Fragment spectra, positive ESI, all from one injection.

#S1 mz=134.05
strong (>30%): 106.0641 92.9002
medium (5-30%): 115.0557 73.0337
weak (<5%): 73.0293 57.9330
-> Reads as inorganic or metal-containing ion. This scan alone may not settle the call. Eluted at 3.7 min.

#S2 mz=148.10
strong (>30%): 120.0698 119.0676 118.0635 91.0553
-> Reads as inorganic or metal-containing ion. This scan alone may not settle the call. The spectrum may be mixed. Eluted at 3.7 min.

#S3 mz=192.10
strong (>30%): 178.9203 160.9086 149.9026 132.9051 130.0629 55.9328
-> Reads as inorganic or metal-containing ion. This scan alone may not settle the call. The spectrum may be mixed. Eluted at 3.7 min.

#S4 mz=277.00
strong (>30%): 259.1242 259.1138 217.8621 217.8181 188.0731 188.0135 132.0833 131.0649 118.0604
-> Reads as inorganic or metal-containing ion. This scan alone may not settle the call. Eluted at 3.7 min.

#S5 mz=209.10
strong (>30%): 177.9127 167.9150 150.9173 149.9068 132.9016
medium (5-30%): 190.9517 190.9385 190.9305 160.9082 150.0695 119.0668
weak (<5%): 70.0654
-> Reads as inorganic or metal-containing ion. Eluted at 3.7 min.

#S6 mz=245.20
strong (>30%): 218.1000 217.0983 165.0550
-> Reads as inorganic or metal-containing ion. This scan alone may not settle the call. Eluted at 3.7 min.

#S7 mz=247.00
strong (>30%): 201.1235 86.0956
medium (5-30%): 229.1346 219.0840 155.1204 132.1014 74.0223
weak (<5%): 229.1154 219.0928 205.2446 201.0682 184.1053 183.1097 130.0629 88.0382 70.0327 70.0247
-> Reads as inorganic or metal-containing ion. This scan alone may not settle the call. Eluted at 3.7 min.

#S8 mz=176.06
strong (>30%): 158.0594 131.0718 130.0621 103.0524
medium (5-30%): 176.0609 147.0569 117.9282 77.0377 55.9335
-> Reads as inorganic or metal-containing ion. This scan alone may not settle the call. Eluted at 3.7 min.

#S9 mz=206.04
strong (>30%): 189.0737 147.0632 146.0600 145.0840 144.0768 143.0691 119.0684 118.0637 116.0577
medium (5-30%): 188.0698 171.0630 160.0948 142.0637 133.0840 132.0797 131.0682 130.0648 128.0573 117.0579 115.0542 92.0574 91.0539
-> Low-mass fragments fit 115.0542 C9H7+. Formula: undetermined. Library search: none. Eluted at 3.7 min.

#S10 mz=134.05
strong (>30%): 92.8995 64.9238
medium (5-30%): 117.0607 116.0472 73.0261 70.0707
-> Reads as inorganic or metal-containing ion. This scan alone may not settle the call. Eluted at 3.7 min.

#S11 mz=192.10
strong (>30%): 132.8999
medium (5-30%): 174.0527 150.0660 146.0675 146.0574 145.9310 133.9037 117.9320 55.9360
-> Reads as inorganic or metal-containing ion. Eluted at 3.7 min.

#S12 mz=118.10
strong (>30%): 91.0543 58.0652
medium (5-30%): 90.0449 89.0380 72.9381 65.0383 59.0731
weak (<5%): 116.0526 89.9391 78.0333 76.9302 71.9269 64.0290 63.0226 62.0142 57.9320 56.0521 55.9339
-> Formula: undetermined. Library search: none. Eluted at 3.7 min.

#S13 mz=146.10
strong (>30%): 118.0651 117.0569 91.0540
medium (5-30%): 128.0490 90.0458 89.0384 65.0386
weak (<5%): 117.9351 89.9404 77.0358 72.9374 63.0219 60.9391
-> Reads as inorganic or metal-containing ion. This scan alone may not settle the call. Eluted at 3.7 min.

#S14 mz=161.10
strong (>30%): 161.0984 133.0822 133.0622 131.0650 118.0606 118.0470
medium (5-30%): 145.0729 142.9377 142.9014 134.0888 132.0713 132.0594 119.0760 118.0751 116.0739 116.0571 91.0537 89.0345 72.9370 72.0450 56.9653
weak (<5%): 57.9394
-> Reads as inorganic or metal-containing ion. This scan alone may not settle the call. Eluted at 3.7 min.

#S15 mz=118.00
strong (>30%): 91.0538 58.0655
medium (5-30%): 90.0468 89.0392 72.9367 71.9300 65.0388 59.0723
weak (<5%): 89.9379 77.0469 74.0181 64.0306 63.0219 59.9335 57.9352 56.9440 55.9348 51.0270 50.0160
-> Reads as inorganic or metal-containing ion. This scan alone may not settle the call. Eluted at 3.7 min.

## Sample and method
Organism or sample type: Mus musculus
Instrument: ABI Sciex 5600 TripleTOF
Study design: Mouse serum tryptophan metabolites were measured to test whether their levels depend on AHR and CYP1A1 expression. Serum from wild type, Ahr heterozygous and Ahr knockout mice on chow was compared, and wild type mice with or without PCB126 exposure were also compared.
Material: serum
Treatment: none (chow diet)
Genotype: Ahr knockout (Ahr-/-)
Sample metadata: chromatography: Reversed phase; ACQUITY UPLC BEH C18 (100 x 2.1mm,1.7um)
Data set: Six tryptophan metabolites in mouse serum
